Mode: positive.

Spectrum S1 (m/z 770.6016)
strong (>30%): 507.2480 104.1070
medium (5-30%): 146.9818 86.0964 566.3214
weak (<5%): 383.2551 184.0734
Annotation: Low-mass fragments fit 104.1070 C5H14NO+, 86.0964 C5H12N+. Often a marker: 104.1070 (choline); isomers are possible. No confident formula. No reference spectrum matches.

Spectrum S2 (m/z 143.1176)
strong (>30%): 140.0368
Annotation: Best ion formula, uncertain: C7H15N2O+. Much of the strong signal is not assigned to this ion.

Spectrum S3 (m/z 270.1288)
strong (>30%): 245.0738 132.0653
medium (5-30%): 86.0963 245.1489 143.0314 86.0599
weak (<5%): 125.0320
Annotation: Low-mass fragments fit 132.0653 C5H10NO3+, 86.0963 C5H12N+, 86.0599 C4H8NO+. Often a marker: 86.0963 (leucine or isoleucine immonium); isomers are possible. No confident formula. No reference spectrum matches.

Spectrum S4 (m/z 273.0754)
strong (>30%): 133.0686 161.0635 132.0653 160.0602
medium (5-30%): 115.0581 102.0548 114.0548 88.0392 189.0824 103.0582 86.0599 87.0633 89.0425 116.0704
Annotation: Low-mass fragments fit 132.0653 C5H10NO3+, 116.0704 C5H10NO2+, 114.0548 C5H8NO2+, 102.0548 C4H8NO2+, 88.0392 C3H6NO2+, 86.0599 C4H8NO+. No confident formula. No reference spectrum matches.

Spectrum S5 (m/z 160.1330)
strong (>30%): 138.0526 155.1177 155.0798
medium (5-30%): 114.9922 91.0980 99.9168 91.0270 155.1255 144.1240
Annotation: Composition C8H18NO2+; not identified further. Much of the strong signal is not assigned to this ion.

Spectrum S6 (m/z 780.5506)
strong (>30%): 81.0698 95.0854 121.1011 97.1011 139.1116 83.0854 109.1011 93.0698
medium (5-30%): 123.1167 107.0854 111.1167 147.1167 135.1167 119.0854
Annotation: Low-mass fragments fit 147.1167 C11H15+, 135.1167 C10H15+, 123.1167 C9H15+, 121.1011 C9H13+, 119.0854 C9H11+, 111.1167 C8H15+, 109.1011 C8H13+, 107.0854 C8H11+, 97.1011 C7H13+, 95.0854 C7H11+, 93.0698 C7H9+, 83.0854 C6H11+, 81.0698 C6H9+. No confident formula. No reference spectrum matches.

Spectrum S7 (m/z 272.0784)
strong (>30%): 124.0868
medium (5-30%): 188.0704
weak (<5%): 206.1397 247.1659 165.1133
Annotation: Low-mass fragments fit 124.0868 C6H10N3+. Ranked ion formulas (unconfirmed): C12H10N5O3+, score 0.22. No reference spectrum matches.

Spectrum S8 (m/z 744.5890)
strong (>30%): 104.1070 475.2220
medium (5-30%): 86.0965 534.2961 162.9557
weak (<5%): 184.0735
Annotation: Likely the lipid LPC 34:2 (C42H82NO7P, [M+H]+).
Peak formulas, by exact mass: 86.0965 C5H12N+; 104.1070 C5H14NO+

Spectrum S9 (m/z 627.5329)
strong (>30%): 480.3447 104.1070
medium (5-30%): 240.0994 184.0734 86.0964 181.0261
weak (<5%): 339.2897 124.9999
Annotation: Low-mass fragments fit 104.1070 C5H14NO+, 86.0964 C5H12N+. Often a marker: 104.1070 (choline); isomers are possible. No confident formula. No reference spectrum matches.

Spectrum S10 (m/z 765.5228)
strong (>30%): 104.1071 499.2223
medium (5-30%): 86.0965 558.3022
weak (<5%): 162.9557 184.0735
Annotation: Low-mass fragments fit 104.1071 C5H14NO+, 86.0965 C5H12N+. Often a marker: 104.1071 (choline); isomers are possible. No confident formula. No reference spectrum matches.

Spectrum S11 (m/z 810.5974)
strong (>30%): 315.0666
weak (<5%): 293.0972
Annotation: Best ion formula, uncertain: C46H85NO8P+.

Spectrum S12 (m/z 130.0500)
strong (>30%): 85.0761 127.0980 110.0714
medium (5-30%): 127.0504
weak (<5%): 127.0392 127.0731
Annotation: Best ion formula, uncertain: C5H8NO3+. Much of the strong signal is not assigned to this ion.

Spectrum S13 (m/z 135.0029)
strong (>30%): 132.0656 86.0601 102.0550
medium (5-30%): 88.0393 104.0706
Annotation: No confident formula. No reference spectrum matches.

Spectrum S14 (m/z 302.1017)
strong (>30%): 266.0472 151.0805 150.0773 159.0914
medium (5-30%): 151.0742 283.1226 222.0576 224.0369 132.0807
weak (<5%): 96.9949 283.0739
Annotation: Low-mass fragments fit 159.0914 C10H11N2+, 132.0807 C9H10N+. Often a marker: 159.0914 (tryptophan immonium); isomers are possible. No confident formula. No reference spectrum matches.

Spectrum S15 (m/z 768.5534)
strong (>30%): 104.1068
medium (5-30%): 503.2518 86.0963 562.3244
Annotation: Best ion formula, uncertain: C43H79NO8P+.
Peak formulas, by exact mass: 86.0963 C5H12N+; 104.1068 C5H14NO+

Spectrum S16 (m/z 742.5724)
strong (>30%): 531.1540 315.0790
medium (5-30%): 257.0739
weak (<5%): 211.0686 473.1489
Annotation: Best ion formula, uncertain: C42H81NO7P+. Much of the strong signal is not assigned to this ion.

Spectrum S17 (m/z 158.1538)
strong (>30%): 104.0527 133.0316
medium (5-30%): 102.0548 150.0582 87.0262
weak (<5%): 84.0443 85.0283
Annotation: Best ion formula, uncertain: C9H20NO+. Much of the strong signal is not assigned to this ion.

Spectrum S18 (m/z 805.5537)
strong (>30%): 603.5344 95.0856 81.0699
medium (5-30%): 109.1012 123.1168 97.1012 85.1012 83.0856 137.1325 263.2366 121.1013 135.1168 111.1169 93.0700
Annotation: Low-mass fragments fit 137.1325 C10H17+, 135.1168 C10H15+, 123.1168 C9H15+, 121.1013 C9H13+, 111.1169 C8H15+, 109.1012 C8H13+, 97.1012 C7H13+, 95.0856 C7H11+, 93.0700 C7H9+, 85.1012 C6H13+, 83.0856 C6H11+, 81.0699 C6H9+. No confident formula. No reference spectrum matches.

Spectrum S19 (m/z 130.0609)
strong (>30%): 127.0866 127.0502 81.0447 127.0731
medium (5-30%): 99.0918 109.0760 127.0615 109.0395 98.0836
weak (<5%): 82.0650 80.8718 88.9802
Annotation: Low-mass fragments fit 81.0447 C4H5N2+. No confident formula. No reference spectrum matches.

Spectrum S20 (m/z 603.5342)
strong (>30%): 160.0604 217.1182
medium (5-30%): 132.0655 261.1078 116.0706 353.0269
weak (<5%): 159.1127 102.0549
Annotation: Low-mass fragments fit 132.0655 C5H10NO3+, 116.0706 C5H10NO2+. No confident formula. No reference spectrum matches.

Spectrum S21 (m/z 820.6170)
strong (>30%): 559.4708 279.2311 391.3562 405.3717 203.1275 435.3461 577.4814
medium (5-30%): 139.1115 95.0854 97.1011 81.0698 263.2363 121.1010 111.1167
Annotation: Low-mass fragments fit 121.1010 C9H13+, 111.1167 C8H15+, 97.1011 C7H13+, 95.0854 C7H11+, 81.0698 C6H9+. No confident formula. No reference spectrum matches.

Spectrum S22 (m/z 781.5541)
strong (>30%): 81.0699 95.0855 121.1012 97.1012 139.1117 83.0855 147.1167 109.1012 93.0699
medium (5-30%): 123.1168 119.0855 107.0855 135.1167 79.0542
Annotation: Low-mass fragments fit 147.1167 C11H15+, 135.1167 C10H15+, 123.1168 C9H15+, 121.1012 C9H13+, 119.0855 C9H11+, 109.1012 C8H13+, 107.0855 C8H11+, 97.1012 C7H13+, 95.0855 C7H11+, 93.0699 C7H9+, 83.0855 C6H11+, 81.0699 C6H9+, 79.0542 C6H7+. No confident formula. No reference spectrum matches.

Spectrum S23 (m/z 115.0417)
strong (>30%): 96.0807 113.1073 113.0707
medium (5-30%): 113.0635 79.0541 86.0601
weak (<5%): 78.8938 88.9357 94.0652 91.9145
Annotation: No confident formula. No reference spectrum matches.

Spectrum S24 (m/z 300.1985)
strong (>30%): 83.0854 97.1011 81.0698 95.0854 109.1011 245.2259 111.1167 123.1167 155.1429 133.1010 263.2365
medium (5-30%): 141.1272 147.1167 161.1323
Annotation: Best ion formula, uncertain: C19H26NO2+.
Peak formulas, by exact mass: 81.0698 C6H9+; 83.0854 C6H11+; 95.0854 C7H11+; 97.1011 C7H13+; 109.1011 C8H13+; 111.1167 C8H15+; 123.1167 C9H15+; 133.1010 C10H13+; 141.1272 C9H17O+; 147.1167 C11H15+; 155.1429 C10H19O+; 161.1323 C12H17+

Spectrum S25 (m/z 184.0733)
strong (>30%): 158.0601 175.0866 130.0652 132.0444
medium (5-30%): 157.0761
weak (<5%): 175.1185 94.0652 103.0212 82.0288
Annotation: Low-mass fragments fit 130.0652 C9H8N+. Often a marker: 130.0652 (indole methylene); isomers are possible. No confident formula. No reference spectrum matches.

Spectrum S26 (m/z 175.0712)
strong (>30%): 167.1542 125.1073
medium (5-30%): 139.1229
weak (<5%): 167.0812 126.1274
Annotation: No confident formula. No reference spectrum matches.

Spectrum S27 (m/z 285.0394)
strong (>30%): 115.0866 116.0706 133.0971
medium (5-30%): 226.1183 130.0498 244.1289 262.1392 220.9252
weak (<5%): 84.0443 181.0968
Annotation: Low-mass fragments fit 133.0971 C5H13N2O2+, 130.0498 C5H8NO3+, 116.0706 C5H10NO2+, 115.0866 C5H11N2O+. Ranked ion formulas (unconfirmed): C7H15N2O6P2+, score 0.10. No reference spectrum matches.

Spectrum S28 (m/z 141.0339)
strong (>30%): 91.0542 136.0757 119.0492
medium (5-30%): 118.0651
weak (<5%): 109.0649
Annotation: Low-mass fragments fit 91.0542 C7H7+. Often a marker: 91.0542 (benzyl or tropylium); isomers are possible. No confident formula. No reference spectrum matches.

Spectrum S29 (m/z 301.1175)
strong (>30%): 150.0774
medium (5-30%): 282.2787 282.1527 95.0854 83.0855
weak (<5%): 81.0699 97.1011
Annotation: Low-mass fragments fit 95.0854 C7H11+, 83.0855 C6H11+. No confident formula. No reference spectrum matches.
